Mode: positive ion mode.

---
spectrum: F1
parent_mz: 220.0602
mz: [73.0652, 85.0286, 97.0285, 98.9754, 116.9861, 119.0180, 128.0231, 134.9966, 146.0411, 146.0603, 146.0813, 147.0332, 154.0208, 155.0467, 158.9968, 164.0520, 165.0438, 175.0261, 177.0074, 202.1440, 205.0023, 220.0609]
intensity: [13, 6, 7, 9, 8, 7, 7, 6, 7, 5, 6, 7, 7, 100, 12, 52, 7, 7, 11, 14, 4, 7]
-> Small ions: 146.0813 C6H12NO3+, 97.0285 C5H5O2+, 85.0286 C4H5O2+, 73.0652 C4H9O+. Formula: undetermined. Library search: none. Eluted at 2.8 min.

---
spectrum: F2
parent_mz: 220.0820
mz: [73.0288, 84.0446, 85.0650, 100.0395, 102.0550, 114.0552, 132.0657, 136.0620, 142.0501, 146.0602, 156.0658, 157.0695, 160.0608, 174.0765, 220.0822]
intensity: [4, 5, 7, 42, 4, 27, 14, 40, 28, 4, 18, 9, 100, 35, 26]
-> Tentatively 2-(1-carboxyethylamino)pentanedioic acid, CC(NC(CCC(=O)O)C(=O)O)C(=O)O (C8H13NO6, [M+H]+). Estimated probability 0.52. Eluted at 3.4 min.
Fragment ions: 84.0446: C4H6NO+; 85.0650: C5H9O+; 100.0395: C4H6NO2+; 102.0550: C4H8NO2+; 114.0552: C5H8NO2+; 132.0657: C5H10NO3+; 142.0501: C6H8NO3+; 156.0658: C7H10NO3+; 160.0608: C6H10NO4+; 174.0765: C7H12NO4+; 220.0822: precursor
Chance of each structure for C8H13NO6 [M+H]+: 2-(1-carboxyethylamino)pentanedioic acid, CC(NC(CCC(=O)O)C(=O)O)C(=O)O: 0.52; 2-(2-carboxyethylamino)pentanedioic acid, O=C(O)CCNC(CCC(=O)O)C(=O)O: 0.18; 2-(1-carboxypropan-2-ylamino)butanedioic acid, CC(CC(=O)O)NC(CC(=O)O)C(=O)O: 0.03; not listed: 0.27

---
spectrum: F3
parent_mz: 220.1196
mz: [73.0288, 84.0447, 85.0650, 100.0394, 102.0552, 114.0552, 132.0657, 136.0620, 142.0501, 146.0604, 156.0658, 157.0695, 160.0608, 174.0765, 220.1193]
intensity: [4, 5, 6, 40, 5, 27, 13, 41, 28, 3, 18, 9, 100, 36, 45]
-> Composition C10H14N5O+; not identified further. This scan alone may not settle the call. Eluted at 3.4 min.

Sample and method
Organism listed for the study: Solanum lycopersicum
MS platform: Q Exactive
Method: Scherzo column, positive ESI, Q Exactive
Material: soil
Extract: methanol-water (1:1)
Dataset: Tomato Endophyte Positive Mode
Keywords: Tomato, Endophyte
